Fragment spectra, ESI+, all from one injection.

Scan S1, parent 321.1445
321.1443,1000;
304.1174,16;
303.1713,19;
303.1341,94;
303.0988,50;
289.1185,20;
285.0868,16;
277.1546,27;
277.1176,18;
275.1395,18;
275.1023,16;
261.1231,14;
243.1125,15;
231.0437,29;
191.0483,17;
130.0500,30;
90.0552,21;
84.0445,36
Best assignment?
Likely formula C16H20N2O5 ([M+H]+, ion C16H21N2O5+). A better scan would help confirm this. Estimated probability 0.73. Retention time: 7.0 min.
Peaks: 321.1443 = C16H21N2O5+ (precursor); 304.1174 = C16H18NO5+ (loss of NH3); 303.1341 = C16H19N2O4+ (loss of H2O); 289.1185 = C15H17N2O4+ (loss of CH4O); 277.1546 = C15H21N2O3+ (loss of CO2); 275.1395 = C15H19N2O3+ (loss of CH2O2); 275.1023 = C14H15N2O4+ (loss of C2H6O); 261.1231 = C14H17N2O3+ (loss of C2H4O2); 243.1125 = C14H15N2O2+ (loss of C2H6O3); 130.0500 = C5H8NO3+; 90.0552 = C3H8NO2+; 84.0445 = C4H6NO+

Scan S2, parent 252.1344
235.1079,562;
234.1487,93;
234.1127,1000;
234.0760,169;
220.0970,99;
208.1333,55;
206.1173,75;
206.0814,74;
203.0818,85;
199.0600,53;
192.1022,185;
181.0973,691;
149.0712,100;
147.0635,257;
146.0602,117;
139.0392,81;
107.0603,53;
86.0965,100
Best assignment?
Ion formula C12H18N3O3+; adduct and structure open. This ion alone may not settle the call. Estimated probability 0.97. Retention time: 7.0 min.
Peaks: 235.1079 = C12H15N2O3+ (loss of NH3); 206.0814 = C11H12NO3+ (loss of CH6N2); 203.0818 = C11H11N2O2+ (loss of CH7NO); 192.1022 = C11H14NO2+ (loss of CH4N2O); 181.0973 = C9H13N2O2+ (loss of C3H5NO); 149.0712 = C8H9N2O+; 146.0602 = C9H8NO+; 139.0392 = C7H7O3+; 107.0603 = C6H7N2+; 86.0965 = C5H12N+

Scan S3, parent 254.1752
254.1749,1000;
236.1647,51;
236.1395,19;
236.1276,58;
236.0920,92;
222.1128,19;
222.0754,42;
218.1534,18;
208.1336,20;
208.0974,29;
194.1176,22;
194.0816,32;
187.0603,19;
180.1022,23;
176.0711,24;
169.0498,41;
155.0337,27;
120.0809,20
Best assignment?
Tentative composition C14H24NO3+. A better scan would help confirm this. Retention time: 7.1 min.

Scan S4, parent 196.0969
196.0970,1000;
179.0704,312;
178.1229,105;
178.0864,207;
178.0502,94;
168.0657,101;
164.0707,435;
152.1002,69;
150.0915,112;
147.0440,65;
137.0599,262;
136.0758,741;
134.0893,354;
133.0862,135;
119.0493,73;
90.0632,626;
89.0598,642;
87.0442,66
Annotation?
Likely formula C10H13NO3 ([M+H]+, ion C10H14NO3+). Estimated probability 0.73. Retention time: 7.1 min.
Peaks: 196.0970 = C10H14NO3+ (precursor); 179.0704 = C10H11O3+ (loss of NH3); 178.0864 = C10H12NO2+ (loss of H2O); 168.0657 = C8H10NO3+ (loss of C2H4); 164.0707 = C9H10NO2+ (loss of CH4O); 150.0915 = C9H12NO+ (loss of CH2O2); 147.0440 = C9H7O2+ (loss of CH7NO); 137.0599 = C8H9O2+ (loss of C2H5NO); 136.0758 = C8H10NO+ (loss of C2H4O2); 119.0493 = C8H7O+ (loss of C2H7NO2); 89.0598 = C4H9O2+; 87.0442 = C4H7O2+

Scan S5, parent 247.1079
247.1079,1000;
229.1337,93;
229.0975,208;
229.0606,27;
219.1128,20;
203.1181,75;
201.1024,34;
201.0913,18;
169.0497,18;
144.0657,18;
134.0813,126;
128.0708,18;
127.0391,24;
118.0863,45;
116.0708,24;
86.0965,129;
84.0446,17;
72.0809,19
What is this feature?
Ion formula C13H15N2O3+; adduct and structure open. Retention time: 7.1 min.

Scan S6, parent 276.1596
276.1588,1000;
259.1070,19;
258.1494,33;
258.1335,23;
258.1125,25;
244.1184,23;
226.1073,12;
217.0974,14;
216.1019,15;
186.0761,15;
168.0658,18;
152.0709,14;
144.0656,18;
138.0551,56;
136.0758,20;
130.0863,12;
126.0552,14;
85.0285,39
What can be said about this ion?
Tentative composition C16H22NO3+. Estimated probability 0.89. Retention time: 7.1 min.
Peaks: 276.1588 = C16H22NO3+ (precursor); 258.1494 = C16H20NO2+ (loss of H2O); 216.1019 = C13H14NO2+ (loss of C3H8O); 168.0658 = C8H10NO3+; 152.0709 = C8H10NO2+; 144.0656 = C6H10NO3+; 138.0551 = C7H8NO2+; 136.0758 = C8H10NO+; 130.0863 = C6H12NO2+; 126.0552 = C6H8NO2+; 85.0285 = C4H5O2+

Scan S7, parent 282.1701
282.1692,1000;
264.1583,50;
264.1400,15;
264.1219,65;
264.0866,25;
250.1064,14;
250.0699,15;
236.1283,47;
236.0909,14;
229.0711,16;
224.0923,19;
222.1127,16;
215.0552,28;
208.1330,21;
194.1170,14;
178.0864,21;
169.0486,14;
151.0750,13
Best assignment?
Tentative composition C15H24NO4+. Retention time: 7.1 min.

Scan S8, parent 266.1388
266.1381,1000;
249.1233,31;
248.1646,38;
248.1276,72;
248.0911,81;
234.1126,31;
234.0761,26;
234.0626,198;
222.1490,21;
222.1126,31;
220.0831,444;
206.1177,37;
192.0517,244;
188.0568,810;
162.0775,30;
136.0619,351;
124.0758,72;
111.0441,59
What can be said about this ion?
Tentative composition C14H20NO4+. The call may need more than this one scan. Retention time: 7.1 min.

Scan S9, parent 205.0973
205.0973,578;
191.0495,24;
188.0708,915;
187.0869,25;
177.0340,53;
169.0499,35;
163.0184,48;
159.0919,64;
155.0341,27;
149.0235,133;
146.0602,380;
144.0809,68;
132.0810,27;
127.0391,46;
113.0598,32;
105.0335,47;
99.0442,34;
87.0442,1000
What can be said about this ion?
[M+H]+ of C11H12N2O2; best candidate, uncertain: Tryptophan, NC(Cc1c[nH]c2ccccc12)C(=O)O. Class: Indoles and derivatives. Estimated probability 0.64. Retention time: 7.1 min.
Structure candidates for C11H12N2O2 [M+H]+, most likely first: Tryptophan, NC(Cc1c[nH]c2ccccc12)C(=O)O (64%); 2-(1H-indol-3-ylmethylamino)acetic acid, O=C(O)CNCc1c[nH]c2ccccc12 (10%); other (26%)
Peaks: 205.0973 = C11H13N2O2+ (precursor); 188.0708 = C11H10NO2+ (loss of NH3); 159.0919 = C10H11N2+ (loss of CH2O2); 146.0602 = C9H8NO+ (loss of C2H5NO); 144.0809 = C10H10N+ (loss of CH3NO2); 105.0335 = C7H5O+; 87.0442 = C4H7O2+

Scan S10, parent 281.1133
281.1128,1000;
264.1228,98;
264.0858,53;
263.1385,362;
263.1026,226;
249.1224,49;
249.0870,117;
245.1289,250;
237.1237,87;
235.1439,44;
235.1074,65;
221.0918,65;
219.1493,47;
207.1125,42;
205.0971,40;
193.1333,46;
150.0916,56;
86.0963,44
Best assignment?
Tentative composition C13H17N2O5+. The call may need more than this one scan. Retention time: 7.1 min.

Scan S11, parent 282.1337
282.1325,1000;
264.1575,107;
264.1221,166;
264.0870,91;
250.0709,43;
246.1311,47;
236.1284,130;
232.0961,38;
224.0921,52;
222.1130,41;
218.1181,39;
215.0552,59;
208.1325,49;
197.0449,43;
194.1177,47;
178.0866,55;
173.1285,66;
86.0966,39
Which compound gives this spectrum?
Likely formula C14H19NO5 ([M+H]+, ion C14H20NO5+). Retention time: 7.1 min.

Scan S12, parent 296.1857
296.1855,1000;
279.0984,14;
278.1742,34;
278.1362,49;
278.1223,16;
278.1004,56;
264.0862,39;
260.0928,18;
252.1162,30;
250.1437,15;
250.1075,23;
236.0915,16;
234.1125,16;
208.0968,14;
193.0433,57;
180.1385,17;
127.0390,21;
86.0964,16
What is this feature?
Tentative composition C16H26NO4+. This ion alone may not settle the call. Retention time: 7.1 min.

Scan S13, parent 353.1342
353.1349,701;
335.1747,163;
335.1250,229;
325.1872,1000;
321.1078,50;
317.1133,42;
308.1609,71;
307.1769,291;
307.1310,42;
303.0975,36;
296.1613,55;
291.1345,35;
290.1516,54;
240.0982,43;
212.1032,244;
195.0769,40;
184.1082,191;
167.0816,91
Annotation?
Tentative composition C16H21N2O7+. A better scan would help confirm this. Retention time: 7.1 min.

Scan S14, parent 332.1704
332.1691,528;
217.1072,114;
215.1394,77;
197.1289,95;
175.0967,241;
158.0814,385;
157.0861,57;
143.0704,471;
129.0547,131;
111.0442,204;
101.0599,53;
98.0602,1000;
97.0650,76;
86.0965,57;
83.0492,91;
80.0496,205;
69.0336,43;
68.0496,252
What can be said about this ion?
Likely formula C15H25NO7 ([M+H]+, ion C15H26NO7+). Estimated probability 0.80. Retention time: 7.2 min.
Peaks: 332.1691 = C15H26NO7+ (precursor); 217.1072 = C10H17O5+; 175.0967 = C8H15O4+; 158.0814 = C7H12NO3+; 157.0861 = C8H13O3+; 143.0704 = C7H11O3+; 129.0547 = C6H9O3+; 111.0442 = C6H7O2+; 101.0599 = C5H9O2+; 98.0602 = C5H8NO+; 97.0650 = C6H9O+; 86.0965 = C5H12N+; 83.0492 = C5H7O+; 80.0496 = C5H6N+; 69.0336 = C4H5O+; 68.0496 = C4H6N+

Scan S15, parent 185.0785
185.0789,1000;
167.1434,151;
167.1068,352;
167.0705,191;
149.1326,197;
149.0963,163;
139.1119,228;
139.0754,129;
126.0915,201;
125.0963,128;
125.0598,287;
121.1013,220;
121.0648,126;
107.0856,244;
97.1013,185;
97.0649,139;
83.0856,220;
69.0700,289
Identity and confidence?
Low-mass fragments fit 83.0856 C6H11+, 69.0700 C5H9+. Retention time: 7.2 min.

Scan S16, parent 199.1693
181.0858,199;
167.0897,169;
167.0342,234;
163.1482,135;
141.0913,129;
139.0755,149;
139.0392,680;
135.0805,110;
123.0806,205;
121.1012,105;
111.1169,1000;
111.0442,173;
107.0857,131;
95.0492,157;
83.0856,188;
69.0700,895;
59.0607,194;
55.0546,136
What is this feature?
Likely formula C12H22O2 ([M+H]+, ion C12H23O2+). Estimated probability 0.76. Retention time: 7.2 min.
Peaks: 163.1482 = C12H19+ (loss of 2 H2O); 141.0913 = C8H13O2+ (loss of C4H10); 121.1012 = C9H13+ (loss of C3H10O2); 111.1169 = C8H15+ (loss of C4H8O2); 107.0857 = C8H11+ (loss of C4H12O2); 95.0492 = C6H7O+; 83.0856 = C6H11+; 69.0700 = C5H9+; 55.0546 = C4H7+

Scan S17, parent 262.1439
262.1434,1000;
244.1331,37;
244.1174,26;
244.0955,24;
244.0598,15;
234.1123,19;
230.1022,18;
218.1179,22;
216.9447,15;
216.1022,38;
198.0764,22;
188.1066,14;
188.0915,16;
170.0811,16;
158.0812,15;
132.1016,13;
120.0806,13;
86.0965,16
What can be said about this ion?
Likely formula C15H19NO3 ([M+H]+, ion C15H20NO3+). Estimated probability 0.80. Retention time: 7.2 min.
Peaks: 262.1434 = C15H20NO3+ (precursor); 244.1331 = C15H18NO2+ (loss of H2O); 234.1123 = C13H16NO3+ (loss of C2H4); 218.1179 = C13H16NO2+ (loss of C2H4O); 216.1022 = C13H14NO2+ (loss of C2H6O); 188.1066 = C12H14NO+ (loss of C3H6O2); 170.0811 = C8H12NO3+ (loss of C7H8); 158.0812 = C7H12NO3+; 132.1016 = C6H14NO2+; 120.0806 = C8H10N+; 86.0965 = C5H12N+

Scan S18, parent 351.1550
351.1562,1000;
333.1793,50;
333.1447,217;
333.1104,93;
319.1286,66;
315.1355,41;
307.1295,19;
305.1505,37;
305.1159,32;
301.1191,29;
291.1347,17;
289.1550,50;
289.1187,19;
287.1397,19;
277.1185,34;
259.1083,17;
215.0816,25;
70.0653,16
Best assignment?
Likely formula C17H22N2O6 ([M+H]+, ion C17H23N2O6+). Estimated probability 0.76. Retention time: 7.2 min.
Peaks: 351.1562 = C17H23N2O6+ (precursor); 333.1447 = C17H21N2O5+ (loss of H2O); 319.1286 = C16H19N2O5+ (loss of CH4O); 307.1295 = C15H19N2O5+ (loss of C2H4O); 305.1505 = C16H21N2O4+ (loss of CH2O2); 301.1191 = C16H17N2O4+ (loss of CH6O2); 291.1347 = C15H19N2O4+ (loss of C2H4O2); 289.1550 = C16H21N2O3+ (loss of CH2O3); 289.1187 = C15H17N2O4+ (loss of C2H6O2); 287.1397 = C16H19N2O3+ (loss of CH2O2 + H2O); 277.1185 = C14H17N2O4+ (loss of C3H6O2); 259.1083 = C14H15N2O3+ (loss of C3H8O3); 215.0816 = C12H11N2O2+; 70.0653 = C4H8N+

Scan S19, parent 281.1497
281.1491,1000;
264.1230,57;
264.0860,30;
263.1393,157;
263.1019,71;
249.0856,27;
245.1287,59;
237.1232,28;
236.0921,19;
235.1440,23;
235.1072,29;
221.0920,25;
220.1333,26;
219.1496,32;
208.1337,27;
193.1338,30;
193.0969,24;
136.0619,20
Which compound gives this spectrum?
Tentative composition C14H21N2O4+. Estimated probability 0.57. Retention time: 7.2 min.
Peaks: 281.1491 = C14H21N2O4+ (precursor); 264.1230 = C14H18NO4+ (loss of NH3); 263.1393 = C14H19N2O3+ (loss of H2O); 245.1287 = C14H17N2O2+ (loss of 2 H2O); 237.1232 = C12H17N2O3+ (loss of C2H4O); 236.0921 = C12H14NO4+ (loss of C2H7N); 235.1440 = C13H19N2O2+ (loss of CH2O2); 235.1072 = C12H15N2O3+ (loss of C2H6O); 221.0920 = C11H13N2O3+ (loss of C3H8O); 220.1333 = C13H18NO2+ (loss of CH3NO2); 219.1496 = C13H19N2O+ (loss of CH2O3); 208.1337 = C12H18NO2+ (loss of C2H3NO2); 193.1338 = C11H17N2O+ (loss of C3H4O3); 193.0969 = C10H13N2O2+ (loss of C4H8O2)

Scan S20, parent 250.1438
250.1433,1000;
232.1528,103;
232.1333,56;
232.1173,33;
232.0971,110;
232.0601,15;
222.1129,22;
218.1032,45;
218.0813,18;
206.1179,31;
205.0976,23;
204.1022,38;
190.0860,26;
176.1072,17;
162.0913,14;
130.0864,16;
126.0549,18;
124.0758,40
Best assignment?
Ion formula C14H20NO3+; adduct and structure open. Retention time: 7.2 min.

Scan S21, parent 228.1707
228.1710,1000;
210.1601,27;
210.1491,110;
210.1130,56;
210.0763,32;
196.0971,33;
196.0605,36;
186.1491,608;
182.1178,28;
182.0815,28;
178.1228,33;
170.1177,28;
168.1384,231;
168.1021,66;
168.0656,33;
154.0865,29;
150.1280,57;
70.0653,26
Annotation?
Tentative composition C11H22N3O2+. Estimated probability 0.80. Retention time: 7.2 min.
Peaks: 228.1710 = C11H22N3O2+ (precursor); 210.1601 = C11H20N3O+ (loss of H2O); 186.1491 = C10H20NO2+ (loss of CH2N2); 182.1178 = C10H16NO2+ (loss of CH6N2); 170.1177 = C9H16NO2+ (loss of C2H6N2); 168.1384 = C10H18NO+ (loss of CH4N2O); 168.1021 = C9H14NO2+ (loss of C2H8N2); 154.0865 = C8H12NO2+ (loss of C3H10N2); 150.1280 = C10H16N+ (loss of CH6N2O2); 70.0653 = C4H8N+

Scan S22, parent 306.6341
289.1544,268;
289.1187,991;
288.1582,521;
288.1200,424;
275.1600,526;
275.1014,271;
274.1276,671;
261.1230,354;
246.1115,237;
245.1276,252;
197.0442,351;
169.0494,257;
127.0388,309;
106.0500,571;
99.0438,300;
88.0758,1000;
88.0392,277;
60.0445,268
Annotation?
Low-mass fragments fit 106.0500 C3H8NO3+, 99.0438 C5H7O2+, 88.0758 C4H10NO+, 88.0392 C3H6NO2+, 60.0445 C2H6NO+. Retention time: 7.3 min.

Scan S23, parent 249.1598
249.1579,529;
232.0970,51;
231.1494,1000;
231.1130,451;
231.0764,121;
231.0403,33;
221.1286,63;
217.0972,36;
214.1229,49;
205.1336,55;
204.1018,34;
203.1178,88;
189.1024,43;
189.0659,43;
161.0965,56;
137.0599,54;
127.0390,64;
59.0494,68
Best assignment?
Tentative composition C14H21N2O2+. The call may need more than this one scan. Estimated probability 0.83. Retention time: 7.3 min.
Peaks: 249.1579 = C14H21N2O2+ (precursor); 231.1494 = C14H19N2O+ (loss of H2O); 221.1286 = C12H17N2O2+ (loss of C2H4); 214.1229 = C14H16NO+ (loss of H2O + NH3); 205.1336 = C12H17N2O+ (loss of C2H4O); 203.1178 = C12H15N2O+ (loss of C2H6O); 189.1024 = C11H13N2O+ (loss of C3H8O); 161.0965 = C11H13O+ (loss of C3H8N2O); 137.0599 = C8H9O2+; 59.0494 = C3H7O+

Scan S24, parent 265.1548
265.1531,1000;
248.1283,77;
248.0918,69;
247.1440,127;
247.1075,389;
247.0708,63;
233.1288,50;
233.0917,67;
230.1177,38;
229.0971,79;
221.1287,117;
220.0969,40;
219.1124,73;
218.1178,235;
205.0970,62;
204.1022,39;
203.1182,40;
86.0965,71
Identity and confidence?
Precursor loses NH3 to 248.1283, H2O to 247.1440, CH4O to 233.1288, C2H6O to 219.1124. Low-mass fragments fit 86.0965 C5H12N+. Retention time: 7.3 min.

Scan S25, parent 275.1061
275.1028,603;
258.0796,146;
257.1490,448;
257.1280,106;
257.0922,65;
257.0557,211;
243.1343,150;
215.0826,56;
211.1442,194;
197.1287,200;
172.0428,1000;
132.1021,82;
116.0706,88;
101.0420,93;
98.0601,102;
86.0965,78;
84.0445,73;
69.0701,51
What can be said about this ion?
Precursor loses NH3 to 258.0796. Low-mass fragments fit 132.1021 C6H14NO2+, 116.0706 C5H10NO2+, 98.0601 C5H8NO+, 86.0965 C5H12N+, 84.0445 C4H6NO+, 69.0701 C5H9+. Retention time: 7.3 min.

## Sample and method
Source given for the study: environmental samples
Preparation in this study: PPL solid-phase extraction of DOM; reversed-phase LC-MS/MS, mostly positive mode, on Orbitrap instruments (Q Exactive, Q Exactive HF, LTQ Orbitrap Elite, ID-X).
This injection: material: algae extract 45% in marine DOM; extract: PPL solid-phase extraction; method: laboratory 24
Study: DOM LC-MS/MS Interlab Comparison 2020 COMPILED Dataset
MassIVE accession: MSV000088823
